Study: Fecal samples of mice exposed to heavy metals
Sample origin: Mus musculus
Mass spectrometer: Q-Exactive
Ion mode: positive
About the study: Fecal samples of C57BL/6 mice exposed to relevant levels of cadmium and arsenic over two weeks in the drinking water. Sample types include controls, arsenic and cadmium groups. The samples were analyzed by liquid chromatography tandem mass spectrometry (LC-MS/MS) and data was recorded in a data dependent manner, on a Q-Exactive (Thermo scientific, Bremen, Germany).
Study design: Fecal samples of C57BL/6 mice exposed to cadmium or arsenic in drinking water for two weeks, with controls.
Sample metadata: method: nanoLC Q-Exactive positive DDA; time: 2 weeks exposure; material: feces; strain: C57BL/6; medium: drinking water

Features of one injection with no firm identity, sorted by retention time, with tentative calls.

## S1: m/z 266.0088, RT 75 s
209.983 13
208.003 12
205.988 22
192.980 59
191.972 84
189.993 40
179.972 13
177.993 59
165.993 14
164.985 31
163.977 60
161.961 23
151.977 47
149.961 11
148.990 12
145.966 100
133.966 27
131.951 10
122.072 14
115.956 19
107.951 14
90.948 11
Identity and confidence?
Reads as inorganic or metal-containing ion. Estimated probability 0.80.

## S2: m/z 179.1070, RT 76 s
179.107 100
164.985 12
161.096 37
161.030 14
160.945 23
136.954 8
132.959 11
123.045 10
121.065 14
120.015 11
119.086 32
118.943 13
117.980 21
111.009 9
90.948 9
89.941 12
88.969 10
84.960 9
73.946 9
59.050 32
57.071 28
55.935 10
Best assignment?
Likely formula C11H14O2 ([M+H]+, ion C11H15O2+).

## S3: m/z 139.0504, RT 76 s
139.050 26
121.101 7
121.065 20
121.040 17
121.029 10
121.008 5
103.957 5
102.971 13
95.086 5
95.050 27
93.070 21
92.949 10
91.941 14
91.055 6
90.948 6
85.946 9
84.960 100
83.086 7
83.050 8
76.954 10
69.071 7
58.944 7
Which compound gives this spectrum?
Likely formula C6H6N2O2 ([M+H]+, ion C6H7N2O2+). Some main peaks are unassigned, so the spectrum may be mixed.

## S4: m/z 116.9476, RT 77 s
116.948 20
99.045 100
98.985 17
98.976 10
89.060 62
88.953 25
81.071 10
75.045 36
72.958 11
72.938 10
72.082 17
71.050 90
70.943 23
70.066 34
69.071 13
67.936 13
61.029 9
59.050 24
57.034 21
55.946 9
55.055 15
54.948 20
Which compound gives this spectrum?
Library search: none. No confident formula. Precursor loses CO to 88.953, CO2 to 72.958, CH2O2 to 70.943.

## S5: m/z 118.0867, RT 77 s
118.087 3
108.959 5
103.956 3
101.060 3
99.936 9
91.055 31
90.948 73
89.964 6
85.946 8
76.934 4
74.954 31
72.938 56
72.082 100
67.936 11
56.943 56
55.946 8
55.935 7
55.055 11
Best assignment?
The ion is C5H12NO2+. Some main peaks are unassigned, so the spectrum may be mixed.

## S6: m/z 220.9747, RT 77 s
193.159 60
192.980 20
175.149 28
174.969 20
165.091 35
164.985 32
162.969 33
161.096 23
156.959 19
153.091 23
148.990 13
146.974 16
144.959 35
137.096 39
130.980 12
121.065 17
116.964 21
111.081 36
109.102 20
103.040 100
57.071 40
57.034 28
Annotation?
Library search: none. No confident formula. Precursor loses CO to 192.980, CH2O2 to 174.969, CH2O2 + H2O to 156.959, C2H2O3 to 146.974.

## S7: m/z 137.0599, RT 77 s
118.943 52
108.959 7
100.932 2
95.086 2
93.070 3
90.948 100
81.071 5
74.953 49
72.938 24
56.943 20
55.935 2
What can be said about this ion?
Reads as inorganic or metal-containing ion. Estimated probability 0.80.

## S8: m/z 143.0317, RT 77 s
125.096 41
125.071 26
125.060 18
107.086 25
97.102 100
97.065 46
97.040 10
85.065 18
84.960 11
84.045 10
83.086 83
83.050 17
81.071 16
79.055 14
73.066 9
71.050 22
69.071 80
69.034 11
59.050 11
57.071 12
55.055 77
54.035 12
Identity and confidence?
Ion formula probably C4H8NaO4+. Some main peaks are unassigned, so the spectrum may be mixed.
